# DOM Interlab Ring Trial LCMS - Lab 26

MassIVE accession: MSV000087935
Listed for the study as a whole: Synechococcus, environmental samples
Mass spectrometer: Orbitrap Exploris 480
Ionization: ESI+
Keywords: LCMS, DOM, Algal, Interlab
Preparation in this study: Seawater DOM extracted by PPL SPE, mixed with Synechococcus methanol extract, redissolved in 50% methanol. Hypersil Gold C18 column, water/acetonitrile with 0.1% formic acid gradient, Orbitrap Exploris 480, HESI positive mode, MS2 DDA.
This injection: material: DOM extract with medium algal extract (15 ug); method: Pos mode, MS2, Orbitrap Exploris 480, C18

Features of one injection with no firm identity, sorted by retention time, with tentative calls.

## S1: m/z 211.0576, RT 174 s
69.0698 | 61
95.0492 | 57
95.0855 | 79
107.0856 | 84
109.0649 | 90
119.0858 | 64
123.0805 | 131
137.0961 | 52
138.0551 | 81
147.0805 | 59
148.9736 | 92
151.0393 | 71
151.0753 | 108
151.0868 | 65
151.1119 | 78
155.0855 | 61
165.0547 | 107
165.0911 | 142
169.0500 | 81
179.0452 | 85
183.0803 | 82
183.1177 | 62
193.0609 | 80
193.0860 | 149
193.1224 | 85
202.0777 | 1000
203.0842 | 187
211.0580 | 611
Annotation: By mass alone: 138.0551 C7H8NO2+, 109.0649 C7H9O+, 95.0492 C6H7O+, 69.0698 C5H9+.

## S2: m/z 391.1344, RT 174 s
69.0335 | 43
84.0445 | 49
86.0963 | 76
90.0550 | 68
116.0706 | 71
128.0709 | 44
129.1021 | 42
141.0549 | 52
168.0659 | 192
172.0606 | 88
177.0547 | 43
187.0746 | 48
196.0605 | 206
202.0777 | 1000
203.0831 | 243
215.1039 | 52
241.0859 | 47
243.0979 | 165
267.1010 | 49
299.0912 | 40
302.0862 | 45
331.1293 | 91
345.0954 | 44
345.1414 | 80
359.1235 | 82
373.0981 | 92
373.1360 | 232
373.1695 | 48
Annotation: By mass alone: 172.0606 C7H10NO4+, 168.0659 C8H10NO3+, 141.0549 C7H9O3+, 116.0706 C5H10NO2+, 90.0550 C3H8NO2+, 86.0963 C5H12N+.

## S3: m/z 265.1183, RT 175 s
70.0651 | 12 C4H8N+
72.0807 | 30 C4H10N+
86.0963 | 17 C5H12N+
162.0911 | 23 C10H12NO+
176.1071 | 25 C11H14NO+ loss of C2H3NO3
192.1017 | 14 C11H14NO2+ loss of C2H3NO2
202.0777 | 192
203.0854 | 40
204.1021 | 11 C12H14NO2+ loss of CH3NO2
204.1384 | 21
205.0606 | 10 C10H9N2O3+ loss of C3H8O
205.0859 | 17 C12H13O3+ loss of CH4N2O
205.0973 | 18 C11H13N2O2+ loss of C2H4O2
215.1180 | 16
219.1012 | 18
219.1127 | 43 C12H15N2O2+ loss of CH2O2
220.0971 | 32 C12H14NO3+ loss of CH3NO
220.1331 | 13
221.1286 | 12 C12H17N2O2+ loss of CO2
233.0917 | 28 C12H13N2O3+ loss of CH4O
233.1284 | 12
237.1242 | 10 C12H17N2O3+ loss of CO
247.1079 | 103 C13H15N2O3+ loss of H2O
247.1321 | 16
247.1450 | 46
248.0914 | 24 C13H14NO4+ loss of NH3
248.1279 | 13
265.1182 | 1000 precursor
Annotation: Best ion formula, uncertain: C13H17N2O4+.

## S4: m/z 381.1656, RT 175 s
72.0808 | 30 C4H10N+
86.0964 | 44 C5H12N+
189.0910 | 28 C12H13O2+
202.0777 | 495
203.0841 | 99
215.0703 | 32 C13H11O3+
229.0857 | 27 C14H13O3+
229.1224 | 27 C15H17O2+
231.1015 | 35 C14H15O3+
271.0962 | 37 C16H15O4+
273.1116 | 34 C16H17O4+
289.1073 | 48 C16H17O5+ loss of C2H8N2O2
299.1281 | 38
303.1345 | 30 C16H19N2O4+ loss of C2H6O3
307.1315 | 30
317.1026 | 61 C17H17O6+ loss of CH8N2O
321.1080 | 45 C15H17N2O6+ loss of C3H8O
321.1454 | 58 C16H21N2O5+ loss of C2H4O2
331.0928 | 41
331.1295 | 48 C17H19N2O5+ loss of CH6O2
335.1133 | 72 C17H19O7+ loss of CH6N2
345.1091 | 29
349.1045 | 90
349.1376 | 113
363.1163 | 178
363.1549 | 194 C18H23N2O6+ loss of H2O
364.1036 | 28
381.1665 | 1000 precursor
Annotation: Best ion formula, uncertain: C18H25N2O7+. Another ion of the same compound would help confirm this.

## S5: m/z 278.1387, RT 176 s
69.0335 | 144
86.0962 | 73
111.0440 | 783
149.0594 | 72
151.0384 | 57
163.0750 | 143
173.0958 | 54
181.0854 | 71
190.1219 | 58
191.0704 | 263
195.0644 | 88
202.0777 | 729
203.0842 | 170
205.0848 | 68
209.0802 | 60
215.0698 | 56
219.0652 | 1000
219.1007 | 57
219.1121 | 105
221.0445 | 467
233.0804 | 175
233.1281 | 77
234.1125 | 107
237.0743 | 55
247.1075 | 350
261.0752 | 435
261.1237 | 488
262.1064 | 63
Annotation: C15H20NO4+; most likely C15H19NO4 as [M+H]+. No structure assigned. Some main peaks are unassigned, so the spectrum may be mixed.

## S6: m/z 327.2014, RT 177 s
59.0492 | 43 C3H7O+
87.0441 | 43 C4H7O2+
89.0597 | 1000 C4H9O2+ from *CCOCCO
133.0860 | 680 C6H13O3+ from *CCOCCOCCO
177.1122 | 142 C8H17O4+ from *CCOCCOCCOCCO
202.0777 | 596
203.0841 | 131
239.1041 | 32
309.1111 | 58
309.1449 | 56
327.2009 | 352 precursor
Annotation: C14H30O8, seen as [M+H]+; assigned to heptaethylene glycol, OCCOCCOCCOCCOCCOCCOCCO. Class: Organooxygen compounds. This scan alone may not settle the call.
Possible structures for C14H30O8 [M+H]+ (probability): heptaethylene glycol, OCCOCCOCCOCCOCCOCCOCCO 0.92 | none of these 0.08

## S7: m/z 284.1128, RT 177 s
60.0444 | 95 C2H6NO+
86.0964 | 37
107.0856 | 63 C8H11+
151.0755 | 64 C9H11O2+
192.1020 | 148 C11H14NO2+ loss of C2H4O4
196.1334 | 31
202.0777 | 375
203.0843 | 80
210.1488 | 32
220.0967 | 47 C12H14NO3+ loss of CH2O2 + H2O
224.0922 | 32
234.1237 | 38
238.1073 | 196 C12H16NO4+ loss of CH2O2
266.1023 | 1000 C13H16NO5+ loss of H2O
266.1390 | 40
266.1749 | 34
284.1127 | 645 precursor
Annotation: C13H18NO6+; most likely C13H17NO6 as [M+H]+. No structure assigned.

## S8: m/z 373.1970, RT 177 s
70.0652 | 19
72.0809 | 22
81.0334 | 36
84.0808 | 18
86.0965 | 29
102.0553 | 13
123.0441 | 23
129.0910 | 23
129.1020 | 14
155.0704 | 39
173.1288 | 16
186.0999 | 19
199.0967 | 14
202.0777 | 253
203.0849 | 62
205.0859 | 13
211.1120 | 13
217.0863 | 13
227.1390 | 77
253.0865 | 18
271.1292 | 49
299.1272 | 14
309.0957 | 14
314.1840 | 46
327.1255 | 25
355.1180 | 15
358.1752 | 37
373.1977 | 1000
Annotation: Losses from the precursor: C6H10O4 to 227.1390. By mass alone: 173.1288 C8H17N2O2+, 155.0704 C8H11O3+, 129.1020 C6H13N2O+, 129.0910 C7H13O2+, 123.0441 C7H7O2+, 102.0553 C4H8NO2+, 86.0965 C5H12N+, 84.0808 C5H10N+, 81.0334 C5H5O+, 72.0809 C4H10N+, 70.0652 C4H8N+.

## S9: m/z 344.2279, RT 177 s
60.0443 | 47
70.0651 | 94
72.0809 | 85
84.0445 | 68
84.0809 | 80
86.0964 | 152
89.0597 | 426 C4H9O2+
97.0282 | 39
98.0602 | 43
102.0552 | 53
116.0706 | 59
130.0865 | 50
133.0859 | 333 C6H13O3+
134.0813 | 41
166.0861 | 42 C9H12NO2+
177.1119 | 138 C8H17O4+
202.0777 | 1000
203.0834 | 202
252.0872 | 63
266.1019 | 43
284.1130 | 50
294.0970 | 42
308.1130 | 42
326.1237 | 112
326.1599 | 66
326.1971 | 66
327.1073 | 43
327.2010 | 417 C14H31O8+ loss of NH3
Annotation: The ion is C14H34NO8+.

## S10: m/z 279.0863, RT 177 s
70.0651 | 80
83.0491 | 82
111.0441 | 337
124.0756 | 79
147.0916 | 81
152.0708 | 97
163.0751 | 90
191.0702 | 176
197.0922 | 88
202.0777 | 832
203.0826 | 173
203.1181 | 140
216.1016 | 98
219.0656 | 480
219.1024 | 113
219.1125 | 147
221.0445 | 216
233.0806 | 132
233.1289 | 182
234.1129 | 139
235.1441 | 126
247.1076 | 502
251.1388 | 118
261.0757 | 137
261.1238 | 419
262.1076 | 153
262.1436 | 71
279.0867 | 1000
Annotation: Best ion formula, uncertain: C14H15O6+.

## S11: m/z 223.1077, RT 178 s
59.0491 | 553 C3H7O+
88.0393 | 208 C3H6NO2+
89.0597 | 510
94.0651 | 386 C6H8N+
102.0550 | 263 C4H8NO2+
103.0753 | 404 C5H11O2+
113.0234 | 390 C5H5O3+
118.0652 | 128 C8H8N+
120.0443 | 107 C7H6NO+
136.0757 | 1000 C8H10NO+ loss of C3H5NO2
146.0599 | 340 C9H8NO+ loss of C2H7NO2
147.1015 | 123
163.0755 | 98 C10H11O2+ loss of CH4N2O
163.0871 | 126 C9H11N2O+ loss of C2H4O2
163.1118 | 819
164.0706 | 169 C9H10NO2+ loss of C2H5NO
174.0550 | 309 C10H8NO2+ loss of CH7NO
177.0913 | 122
177.1274 | 207
202.0777 | 789
203.0848 | 124
205.0853 | 107
205.1076 | 129
205.1225 | 452
206.0455 | 102
206.0811 | 575 C11H12NO3+ loss of NH3
207.9569 | 102
223.1085 | 608 precursor
Annotation: Best ion formula, uncertain: C11H15N2O3+. Another ion of the same compound would help confirm this.

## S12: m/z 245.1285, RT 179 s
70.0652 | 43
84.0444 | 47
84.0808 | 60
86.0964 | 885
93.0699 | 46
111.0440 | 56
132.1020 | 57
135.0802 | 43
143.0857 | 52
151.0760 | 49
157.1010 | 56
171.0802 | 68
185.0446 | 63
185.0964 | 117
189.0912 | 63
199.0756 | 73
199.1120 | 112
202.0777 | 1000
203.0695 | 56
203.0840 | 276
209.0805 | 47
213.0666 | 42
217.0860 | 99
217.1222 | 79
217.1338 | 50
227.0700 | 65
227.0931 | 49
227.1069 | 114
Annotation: By mass alone: 157.1010 C12H13+, 143.0857 C11H11+, 111.0440 C6H7O2+, 86.0964 C5H12N+, 84.0808 C5H10N+.

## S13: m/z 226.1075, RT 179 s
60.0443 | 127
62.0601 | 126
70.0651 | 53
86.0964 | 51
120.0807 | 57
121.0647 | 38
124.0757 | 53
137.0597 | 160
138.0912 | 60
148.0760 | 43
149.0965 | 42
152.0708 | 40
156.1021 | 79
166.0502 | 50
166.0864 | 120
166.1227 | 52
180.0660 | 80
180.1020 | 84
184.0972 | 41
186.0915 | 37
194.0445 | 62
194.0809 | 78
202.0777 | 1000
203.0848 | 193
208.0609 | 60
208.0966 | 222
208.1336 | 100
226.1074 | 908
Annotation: C11H16NO4+; most likely C11H15NO4 as [M+H]+. No structure assigned.

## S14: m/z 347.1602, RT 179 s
86.0966 | 24
116.0709 | 22
130.0864 | 24
202.0777 | 302
203.0844 | 62
273.1119 | 26
287.1046 | 20
301.1077 | 31 C17H17O5+ loss of CH6N2
315.0986 | 22
315.1341 | 655 C17H19N2O4+ loss of CH4O
329.1112 | 38
329.1394 | 24
329.1489 | 26
347.1609 | 1000 precursor
Annotation: The ion is C18H23N2O5+. This scan alone may not settle the call.

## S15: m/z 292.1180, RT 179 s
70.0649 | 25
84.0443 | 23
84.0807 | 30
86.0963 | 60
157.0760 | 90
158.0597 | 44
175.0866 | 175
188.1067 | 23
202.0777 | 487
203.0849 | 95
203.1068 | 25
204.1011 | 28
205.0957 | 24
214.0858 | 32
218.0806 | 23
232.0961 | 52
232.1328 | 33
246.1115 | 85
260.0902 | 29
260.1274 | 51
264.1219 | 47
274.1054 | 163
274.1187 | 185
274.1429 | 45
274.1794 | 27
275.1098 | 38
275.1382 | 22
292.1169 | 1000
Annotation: The ion is C15H18NO5+. This scan alone may not settle the call.

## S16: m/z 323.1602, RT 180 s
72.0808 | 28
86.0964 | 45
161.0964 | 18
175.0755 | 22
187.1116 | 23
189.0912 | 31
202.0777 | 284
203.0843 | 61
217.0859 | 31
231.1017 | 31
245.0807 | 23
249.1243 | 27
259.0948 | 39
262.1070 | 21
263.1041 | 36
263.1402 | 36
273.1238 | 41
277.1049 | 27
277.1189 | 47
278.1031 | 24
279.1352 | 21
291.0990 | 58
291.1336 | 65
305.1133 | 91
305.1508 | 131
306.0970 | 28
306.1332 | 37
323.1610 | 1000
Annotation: Best ion formula, uncertain: C16H23N2O5+. The call may need more than this one scan.

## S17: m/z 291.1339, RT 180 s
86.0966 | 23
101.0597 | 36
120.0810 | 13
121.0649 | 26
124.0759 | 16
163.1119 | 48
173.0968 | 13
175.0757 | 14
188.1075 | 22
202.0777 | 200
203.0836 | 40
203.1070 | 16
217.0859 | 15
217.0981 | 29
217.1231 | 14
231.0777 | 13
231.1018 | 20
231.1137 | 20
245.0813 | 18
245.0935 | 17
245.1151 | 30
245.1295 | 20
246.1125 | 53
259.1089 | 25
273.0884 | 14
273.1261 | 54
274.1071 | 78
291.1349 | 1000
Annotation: Best ion formula, uncertain: C15H19N2O4+. Another ion of the same compound would help confirm this.

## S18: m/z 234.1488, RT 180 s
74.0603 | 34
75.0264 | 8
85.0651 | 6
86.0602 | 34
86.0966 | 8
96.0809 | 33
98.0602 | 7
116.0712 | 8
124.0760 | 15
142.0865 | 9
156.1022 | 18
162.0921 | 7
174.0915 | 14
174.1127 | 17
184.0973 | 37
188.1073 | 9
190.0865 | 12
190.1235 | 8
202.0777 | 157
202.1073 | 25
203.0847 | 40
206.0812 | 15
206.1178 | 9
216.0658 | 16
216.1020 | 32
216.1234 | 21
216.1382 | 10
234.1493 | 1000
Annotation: Best ion formula, uncertain: C14H20NO2+. May be an in-source fragment.

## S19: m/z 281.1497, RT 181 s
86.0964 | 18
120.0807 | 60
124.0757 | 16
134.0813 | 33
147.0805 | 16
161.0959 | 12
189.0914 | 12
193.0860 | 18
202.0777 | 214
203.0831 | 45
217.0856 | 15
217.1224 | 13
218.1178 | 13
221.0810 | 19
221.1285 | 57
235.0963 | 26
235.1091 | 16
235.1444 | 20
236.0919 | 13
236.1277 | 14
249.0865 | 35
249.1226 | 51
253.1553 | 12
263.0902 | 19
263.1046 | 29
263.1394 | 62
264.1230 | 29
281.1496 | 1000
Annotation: Likely calcium adduct ion: CaC8H25N4O4+.
